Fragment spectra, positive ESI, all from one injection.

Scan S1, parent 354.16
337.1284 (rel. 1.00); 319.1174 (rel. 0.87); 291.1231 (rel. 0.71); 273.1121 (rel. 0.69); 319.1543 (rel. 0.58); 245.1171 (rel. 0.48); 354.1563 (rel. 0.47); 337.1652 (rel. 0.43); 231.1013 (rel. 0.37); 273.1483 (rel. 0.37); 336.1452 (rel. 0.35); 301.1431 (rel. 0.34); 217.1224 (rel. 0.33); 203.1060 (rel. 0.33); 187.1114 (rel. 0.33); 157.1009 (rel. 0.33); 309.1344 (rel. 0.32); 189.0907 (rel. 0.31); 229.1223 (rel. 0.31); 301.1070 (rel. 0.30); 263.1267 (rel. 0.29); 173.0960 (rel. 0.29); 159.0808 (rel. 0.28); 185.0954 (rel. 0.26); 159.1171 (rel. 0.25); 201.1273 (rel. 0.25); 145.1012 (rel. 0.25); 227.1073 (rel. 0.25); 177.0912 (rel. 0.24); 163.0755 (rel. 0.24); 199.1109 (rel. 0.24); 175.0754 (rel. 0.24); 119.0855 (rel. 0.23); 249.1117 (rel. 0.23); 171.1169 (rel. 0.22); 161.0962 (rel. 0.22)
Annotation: Probably not a sample metabolite as such: calcium adduct ion, CaC11H30N4O4S+. Estimated probability 0.62. It comes off at 264 s.

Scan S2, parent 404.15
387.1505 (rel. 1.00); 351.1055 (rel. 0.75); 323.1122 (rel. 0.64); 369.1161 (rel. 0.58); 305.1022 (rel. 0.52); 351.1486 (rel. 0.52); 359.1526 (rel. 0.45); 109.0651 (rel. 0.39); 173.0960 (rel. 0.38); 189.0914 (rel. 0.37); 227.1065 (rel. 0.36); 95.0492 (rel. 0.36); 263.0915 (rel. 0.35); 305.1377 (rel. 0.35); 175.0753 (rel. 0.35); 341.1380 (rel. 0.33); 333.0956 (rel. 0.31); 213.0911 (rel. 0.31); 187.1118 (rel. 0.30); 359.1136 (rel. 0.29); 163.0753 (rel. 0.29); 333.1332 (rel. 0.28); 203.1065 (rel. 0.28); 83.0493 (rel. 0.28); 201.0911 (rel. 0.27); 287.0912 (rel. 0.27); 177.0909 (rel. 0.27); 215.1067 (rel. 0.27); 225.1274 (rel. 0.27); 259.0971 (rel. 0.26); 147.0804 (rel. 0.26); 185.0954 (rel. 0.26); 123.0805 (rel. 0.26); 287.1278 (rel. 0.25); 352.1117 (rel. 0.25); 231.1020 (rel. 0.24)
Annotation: Low-mass fragments fit 123.0805 C8H11O+, 109.0651 C7H9O+, 95.0492 C6H7O+, 83.0493 C5H7O+. It comes off at 227 s.

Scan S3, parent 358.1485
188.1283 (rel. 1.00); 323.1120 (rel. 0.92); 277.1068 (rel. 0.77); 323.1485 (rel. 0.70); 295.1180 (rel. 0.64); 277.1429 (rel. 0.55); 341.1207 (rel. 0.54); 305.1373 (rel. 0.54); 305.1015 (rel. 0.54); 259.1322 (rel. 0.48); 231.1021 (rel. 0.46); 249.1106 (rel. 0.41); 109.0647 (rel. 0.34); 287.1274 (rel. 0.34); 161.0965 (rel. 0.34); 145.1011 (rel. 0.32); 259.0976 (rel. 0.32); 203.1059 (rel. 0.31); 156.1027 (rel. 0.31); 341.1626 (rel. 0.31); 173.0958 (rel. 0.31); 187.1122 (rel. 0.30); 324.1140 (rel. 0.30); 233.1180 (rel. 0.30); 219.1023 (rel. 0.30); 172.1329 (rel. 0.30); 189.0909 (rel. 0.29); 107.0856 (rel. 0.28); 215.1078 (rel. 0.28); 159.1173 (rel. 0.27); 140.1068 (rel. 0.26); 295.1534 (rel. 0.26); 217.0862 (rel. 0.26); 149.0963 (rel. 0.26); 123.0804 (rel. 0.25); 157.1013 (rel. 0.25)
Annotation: Low-mass fragments fit 159.1173 C12H15+, 157.1013 C12H13+, 156.1027 C8H14NO2+, 149.0963 C10H13O+, 145.1011 C11H13+, 123.0804 C8H11O+, 107.0856 C8H11+. It comes off at 264 s.

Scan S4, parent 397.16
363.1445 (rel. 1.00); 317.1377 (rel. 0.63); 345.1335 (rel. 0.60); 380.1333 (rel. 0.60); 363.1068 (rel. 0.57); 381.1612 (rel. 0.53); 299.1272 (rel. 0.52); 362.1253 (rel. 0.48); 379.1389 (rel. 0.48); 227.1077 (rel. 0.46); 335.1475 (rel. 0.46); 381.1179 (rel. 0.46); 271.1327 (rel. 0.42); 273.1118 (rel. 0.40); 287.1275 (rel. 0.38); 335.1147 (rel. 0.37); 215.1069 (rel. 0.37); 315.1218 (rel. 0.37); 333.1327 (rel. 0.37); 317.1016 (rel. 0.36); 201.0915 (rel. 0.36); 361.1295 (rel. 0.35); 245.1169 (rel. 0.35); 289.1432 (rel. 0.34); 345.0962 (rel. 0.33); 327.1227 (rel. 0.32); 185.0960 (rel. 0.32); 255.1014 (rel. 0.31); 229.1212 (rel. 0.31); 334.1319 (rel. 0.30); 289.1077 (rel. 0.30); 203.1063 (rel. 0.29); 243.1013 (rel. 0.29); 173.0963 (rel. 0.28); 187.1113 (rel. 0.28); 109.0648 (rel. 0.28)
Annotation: Low-mass fragments fit 109.0648 C7H9O+. It comes off at 235 s.

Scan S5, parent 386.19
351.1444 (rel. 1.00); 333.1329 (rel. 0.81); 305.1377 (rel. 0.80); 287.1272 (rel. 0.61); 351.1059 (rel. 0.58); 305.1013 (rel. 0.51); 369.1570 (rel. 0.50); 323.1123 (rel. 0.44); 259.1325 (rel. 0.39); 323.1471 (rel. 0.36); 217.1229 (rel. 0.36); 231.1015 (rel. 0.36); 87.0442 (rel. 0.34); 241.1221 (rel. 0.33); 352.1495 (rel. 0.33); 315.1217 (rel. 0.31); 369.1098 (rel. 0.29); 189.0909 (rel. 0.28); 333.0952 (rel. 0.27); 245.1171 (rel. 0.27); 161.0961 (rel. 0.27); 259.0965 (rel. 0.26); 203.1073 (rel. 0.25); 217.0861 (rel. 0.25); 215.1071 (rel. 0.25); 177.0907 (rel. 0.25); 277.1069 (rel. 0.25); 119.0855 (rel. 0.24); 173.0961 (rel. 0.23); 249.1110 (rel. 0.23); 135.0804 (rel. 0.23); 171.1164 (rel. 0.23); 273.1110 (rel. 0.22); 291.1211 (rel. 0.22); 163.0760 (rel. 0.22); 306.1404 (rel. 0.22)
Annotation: Low-mass fragments fit 171.1164 C13H15+, 135.0804 C9H11O+, 119.0855 C9H11+, 87.0442 C4H7O2+. It comes off at 257 s.

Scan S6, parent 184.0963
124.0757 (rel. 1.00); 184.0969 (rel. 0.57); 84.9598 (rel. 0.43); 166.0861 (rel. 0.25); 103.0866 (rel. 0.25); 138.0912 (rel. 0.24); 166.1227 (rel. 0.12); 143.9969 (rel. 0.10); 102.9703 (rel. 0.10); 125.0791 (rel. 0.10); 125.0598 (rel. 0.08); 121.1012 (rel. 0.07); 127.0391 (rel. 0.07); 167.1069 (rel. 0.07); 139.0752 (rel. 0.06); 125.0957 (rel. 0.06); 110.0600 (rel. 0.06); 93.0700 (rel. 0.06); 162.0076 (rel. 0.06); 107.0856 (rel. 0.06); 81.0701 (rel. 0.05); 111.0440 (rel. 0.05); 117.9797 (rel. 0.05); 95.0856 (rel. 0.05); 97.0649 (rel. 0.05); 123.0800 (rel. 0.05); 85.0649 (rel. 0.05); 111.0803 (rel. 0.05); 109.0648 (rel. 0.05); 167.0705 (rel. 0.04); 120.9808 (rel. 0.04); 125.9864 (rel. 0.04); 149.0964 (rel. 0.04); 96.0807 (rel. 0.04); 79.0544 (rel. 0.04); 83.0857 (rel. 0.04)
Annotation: Low-mass fragments fit 127.0391 C6H7O3+, 125.0598 C7H9O2+, 124.0757 C7H10NO+, 121.1012 C9H13+, 111.0440 C6H7O2+, 110.0600 C6H8NO+, 107.0856 C8H11+, 103.0866 C4H11N2O+, 97.0649 C6H9O+, 95.0856 C7H11+, 93.0700 C7H9+, 81.0701 C6H9+. It comes off at 244 s.

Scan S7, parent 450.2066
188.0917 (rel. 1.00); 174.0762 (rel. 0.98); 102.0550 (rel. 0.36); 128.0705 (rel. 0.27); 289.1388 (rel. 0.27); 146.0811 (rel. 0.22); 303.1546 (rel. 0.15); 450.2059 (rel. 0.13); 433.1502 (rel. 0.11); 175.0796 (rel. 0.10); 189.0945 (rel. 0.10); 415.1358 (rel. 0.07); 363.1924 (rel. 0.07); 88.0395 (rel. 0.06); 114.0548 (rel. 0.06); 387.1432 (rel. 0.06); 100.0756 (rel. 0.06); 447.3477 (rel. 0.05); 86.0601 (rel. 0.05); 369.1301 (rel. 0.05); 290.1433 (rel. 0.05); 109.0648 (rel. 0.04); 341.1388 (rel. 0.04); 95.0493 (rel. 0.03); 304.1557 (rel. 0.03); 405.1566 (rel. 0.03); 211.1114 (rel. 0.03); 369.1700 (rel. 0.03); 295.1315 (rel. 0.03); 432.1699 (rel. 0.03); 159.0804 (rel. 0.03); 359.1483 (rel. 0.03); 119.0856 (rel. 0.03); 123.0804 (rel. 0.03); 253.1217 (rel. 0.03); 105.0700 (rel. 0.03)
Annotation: Low-mass fragments fit 146.0811 C6H12NO3+, 114.0548 C5H8NO2+, 102.0550 C4H8NO2+, 88.0395 C3H6NO2+, 86.0601 C4H8NO+. It comes off at 256 s.

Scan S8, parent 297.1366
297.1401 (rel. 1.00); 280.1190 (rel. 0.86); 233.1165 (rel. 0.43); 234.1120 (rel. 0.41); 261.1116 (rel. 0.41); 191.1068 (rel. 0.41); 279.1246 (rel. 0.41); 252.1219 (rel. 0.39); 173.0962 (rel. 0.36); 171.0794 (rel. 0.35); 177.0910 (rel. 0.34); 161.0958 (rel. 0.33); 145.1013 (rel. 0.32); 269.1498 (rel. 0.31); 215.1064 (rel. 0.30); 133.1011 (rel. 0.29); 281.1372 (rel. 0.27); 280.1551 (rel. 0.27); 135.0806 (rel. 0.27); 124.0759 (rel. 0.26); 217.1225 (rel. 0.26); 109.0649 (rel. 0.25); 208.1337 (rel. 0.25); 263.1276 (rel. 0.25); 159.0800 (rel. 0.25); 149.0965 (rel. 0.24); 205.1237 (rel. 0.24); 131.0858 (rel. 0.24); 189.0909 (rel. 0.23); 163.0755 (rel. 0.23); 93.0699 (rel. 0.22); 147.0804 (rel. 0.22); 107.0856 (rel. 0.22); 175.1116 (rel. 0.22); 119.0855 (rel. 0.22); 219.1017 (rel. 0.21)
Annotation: Low-mass fragments fit 149.0965 C10H13O+, 145.1013 C11H13+, 135.0806 C9H11O+, 133.1011 C10H13+, 131.0858 C10H11+, 124.0759 C7H10NO+, 119.0855 C9H11+, 109.0649 C7H9O+, 107.0856 C8H11+, 93.0699 C7H9+. It comes off at 244 s.

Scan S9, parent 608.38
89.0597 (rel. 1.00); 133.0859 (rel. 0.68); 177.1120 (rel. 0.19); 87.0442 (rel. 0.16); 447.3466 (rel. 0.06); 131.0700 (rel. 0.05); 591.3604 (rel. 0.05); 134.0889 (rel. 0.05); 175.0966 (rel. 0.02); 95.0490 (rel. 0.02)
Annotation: Low-mass fragments fit 133.0859 C6H13O3+, 89.0597 C4H9O2+, 87.0442 C4H7O2+. It comes off at 277 s.

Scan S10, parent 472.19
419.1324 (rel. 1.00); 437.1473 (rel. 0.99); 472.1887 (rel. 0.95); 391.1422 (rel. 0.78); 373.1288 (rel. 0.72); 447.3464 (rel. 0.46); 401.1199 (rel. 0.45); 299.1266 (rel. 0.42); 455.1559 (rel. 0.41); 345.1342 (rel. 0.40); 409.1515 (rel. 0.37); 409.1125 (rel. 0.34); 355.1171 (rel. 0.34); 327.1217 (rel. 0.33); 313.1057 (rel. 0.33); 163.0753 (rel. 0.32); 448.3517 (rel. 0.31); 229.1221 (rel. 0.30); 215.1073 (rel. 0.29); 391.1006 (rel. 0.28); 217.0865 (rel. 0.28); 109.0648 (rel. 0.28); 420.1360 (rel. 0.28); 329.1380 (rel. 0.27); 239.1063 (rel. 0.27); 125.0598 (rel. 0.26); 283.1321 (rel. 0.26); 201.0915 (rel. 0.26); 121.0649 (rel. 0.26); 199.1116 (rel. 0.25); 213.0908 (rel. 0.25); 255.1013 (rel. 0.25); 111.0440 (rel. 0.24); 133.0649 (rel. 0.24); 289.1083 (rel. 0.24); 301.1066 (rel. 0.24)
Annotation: Low-mass fragments fit 125.0598 C7H9O2+, 121.0649 C8H9O+, 111.0440 C6H7O2+, 109.0648 C7H9O+. It comes off at 216 s.

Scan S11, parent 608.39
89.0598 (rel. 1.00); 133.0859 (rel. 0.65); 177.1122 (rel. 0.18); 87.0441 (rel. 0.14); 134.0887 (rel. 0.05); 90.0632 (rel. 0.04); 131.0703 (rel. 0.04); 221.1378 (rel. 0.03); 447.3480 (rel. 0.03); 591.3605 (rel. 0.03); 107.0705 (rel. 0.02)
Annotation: Low-mass fragments fit 133.0859 C6H13O3+, 89.0598 C4H9O2+, 87.0441 C4H7O2+. It comes off at 271 s.

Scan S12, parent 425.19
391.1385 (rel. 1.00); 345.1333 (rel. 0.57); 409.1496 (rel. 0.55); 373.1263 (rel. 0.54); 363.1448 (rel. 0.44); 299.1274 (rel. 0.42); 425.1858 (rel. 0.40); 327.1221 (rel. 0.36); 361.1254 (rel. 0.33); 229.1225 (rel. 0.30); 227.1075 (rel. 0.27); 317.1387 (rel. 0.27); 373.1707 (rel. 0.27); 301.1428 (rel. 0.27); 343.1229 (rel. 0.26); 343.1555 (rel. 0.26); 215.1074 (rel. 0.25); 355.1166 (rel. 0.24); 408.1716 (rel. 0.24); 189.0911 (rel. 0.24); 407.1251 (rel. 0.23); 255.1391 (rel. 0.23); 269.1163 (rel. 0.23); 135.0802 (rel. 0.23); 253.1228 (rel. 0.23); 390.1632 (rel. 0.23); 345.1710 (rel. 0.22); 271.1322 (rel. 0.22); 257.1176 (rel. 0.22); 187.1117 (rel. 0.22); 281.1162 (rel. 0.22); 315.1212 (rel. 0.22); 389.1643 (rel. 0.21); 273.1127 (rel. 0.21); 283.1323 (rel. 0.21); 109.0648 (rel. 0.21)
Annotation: Low-mass fragments fit 109.0648 C7H9O+. It comes off at 263 s.

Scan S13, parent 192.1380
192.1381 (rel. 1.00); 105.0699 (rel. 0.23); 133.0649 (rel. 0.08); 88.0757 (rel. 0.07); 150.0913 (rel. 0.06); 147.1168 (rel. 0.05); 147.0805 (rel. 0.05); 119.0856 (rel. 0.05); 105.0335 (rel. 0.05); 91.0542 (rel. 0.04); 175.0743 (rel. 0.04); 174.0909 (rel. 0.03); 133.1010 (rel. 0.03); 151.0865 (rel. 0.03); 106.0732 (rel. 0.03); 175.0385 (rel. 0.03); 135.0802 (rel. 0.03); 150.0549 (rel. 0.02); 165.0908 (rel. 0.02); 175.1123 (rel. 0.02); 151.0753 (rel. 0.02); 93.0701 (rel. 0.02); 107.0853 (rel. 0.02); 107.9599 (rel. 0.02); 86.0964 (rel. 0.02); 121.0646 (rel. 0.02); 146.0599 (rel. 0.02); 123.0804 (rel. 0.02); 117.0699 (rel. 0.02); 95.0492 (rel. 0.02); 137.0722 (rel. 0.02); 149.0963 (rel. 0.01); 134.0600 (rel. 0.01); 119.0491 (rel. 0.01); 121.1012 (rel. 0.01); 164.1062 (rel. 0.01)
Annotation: Low-mass fragments fit 150.0913 C9H12NO+, 149.0963 C10H13O+, 147.1168 C11H15+, 133.1010 C10H13+, 123.0804 C8H11O+, 119.0856 C9H11+, 117.0699 C9H9+, 107.0853 C8H11+, 105.0699 C8H9+, 95.0492 C6H7O+, 93.0701 C7H9+, 91.0542 C7H7+, 88.0757 C4H10NO+, 86.0964 C5H12N+. It comes off at 264 s.

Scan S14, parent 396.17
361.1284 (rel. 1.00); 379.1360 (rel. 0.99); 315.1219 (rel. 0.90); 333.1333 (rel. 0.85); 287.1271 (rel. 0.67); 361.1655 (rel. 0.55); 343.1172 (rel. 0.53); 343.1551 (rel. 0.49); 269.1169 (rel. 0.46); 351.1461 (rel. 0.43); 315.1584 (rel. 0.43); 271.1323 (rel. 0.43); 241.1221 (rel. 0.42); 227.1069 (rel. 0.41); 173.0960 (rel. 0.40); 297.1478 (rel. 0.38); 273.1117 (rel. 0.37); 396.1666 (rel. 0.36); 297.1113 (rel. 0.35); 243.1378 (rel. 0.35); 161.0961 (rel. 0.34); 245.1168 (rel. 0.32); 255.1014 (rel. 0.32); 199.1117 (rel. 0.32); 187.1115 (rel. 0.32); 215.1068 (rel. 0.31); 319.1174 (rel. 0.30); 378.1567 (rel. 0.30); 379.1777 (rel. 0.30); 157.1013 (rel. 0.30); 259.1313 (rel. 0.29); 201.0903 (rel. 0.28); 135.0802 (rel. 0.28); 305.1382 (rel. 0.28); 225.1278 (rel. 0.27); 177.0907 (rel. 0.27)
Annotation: Probably not a sample metabolite as such: calcium adduct ion, CaC18H30NO6+. Estimated probability 0.55. It comes off at 268 s.

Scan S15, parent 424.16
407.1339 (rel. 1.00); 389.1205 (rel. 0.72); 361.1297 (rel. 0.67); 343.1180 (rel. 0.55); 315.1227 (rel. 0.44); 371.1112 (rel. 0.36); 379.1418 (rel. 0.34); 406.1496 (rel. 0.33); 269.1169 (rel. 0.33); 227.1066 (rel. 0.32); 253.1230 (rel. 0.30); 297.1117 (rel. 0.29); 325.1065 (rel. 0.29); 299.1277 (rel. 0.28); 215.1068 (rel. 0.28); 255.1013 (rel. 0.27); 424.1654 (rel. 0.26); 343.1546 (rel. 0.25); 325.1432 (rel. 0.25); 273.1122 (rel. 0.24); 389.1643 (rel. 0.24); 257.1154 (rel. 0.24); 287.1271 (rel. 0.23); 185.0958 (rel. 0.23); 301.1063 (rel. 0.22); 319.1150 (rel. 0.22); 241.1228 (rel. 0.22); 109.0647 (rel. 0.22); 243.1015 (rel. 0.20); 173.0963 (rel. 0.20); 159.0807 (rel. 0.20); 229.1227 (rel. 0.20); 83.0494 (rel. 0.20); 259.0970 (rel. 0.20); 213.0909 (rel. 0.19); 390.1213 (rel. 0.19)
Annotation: Low-mass fragments fit 83.0494 C5H7O+. It comes off at 220 s.

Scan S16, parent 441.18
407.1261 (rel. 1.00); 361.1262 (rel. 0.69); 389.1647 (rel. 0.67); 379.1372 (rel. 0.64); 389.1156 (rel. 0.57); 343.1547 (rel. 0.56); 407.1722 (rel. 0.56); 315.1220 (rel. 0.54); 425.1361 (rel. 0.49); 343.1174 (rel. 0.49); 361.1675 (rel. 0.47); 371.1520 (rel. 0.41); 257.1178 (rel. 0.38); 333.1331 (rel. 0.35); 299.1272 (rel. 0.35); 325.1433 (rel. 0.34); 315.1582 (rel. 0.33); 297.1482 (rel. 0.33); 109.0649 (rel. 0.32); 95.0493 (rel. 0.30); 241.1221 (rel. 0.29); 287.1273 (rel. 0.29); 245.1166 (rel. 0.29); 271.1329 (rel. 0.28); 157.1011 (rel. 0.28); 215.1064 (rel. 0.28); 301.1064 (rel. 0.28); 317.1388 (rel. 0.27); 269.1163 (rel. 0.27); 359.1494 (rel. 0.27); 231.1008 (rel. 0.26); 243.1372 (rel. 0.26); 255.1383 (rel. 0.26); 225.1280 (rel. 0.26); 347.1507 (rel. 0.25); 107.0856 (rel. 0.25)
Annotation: Low-mass fragments fit 157.1011 C12H13+, 109.0649 C7H9O+, 107.0856 C8H11+, 95.0493 C6H7O+. It comes off at 281 s.

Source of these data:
Source given for the study: environmental samples
Mass spectrometer: Q Exactive
Preparation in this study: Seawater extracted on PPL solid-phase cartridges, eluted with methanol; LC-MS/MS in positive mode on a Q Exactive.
Method: positive mode
Material: seawater dissolved organic matter
Extract: PPL solid-phase extraction
Project: Marine DOM Hawaii K-Bay Survey
Keywords: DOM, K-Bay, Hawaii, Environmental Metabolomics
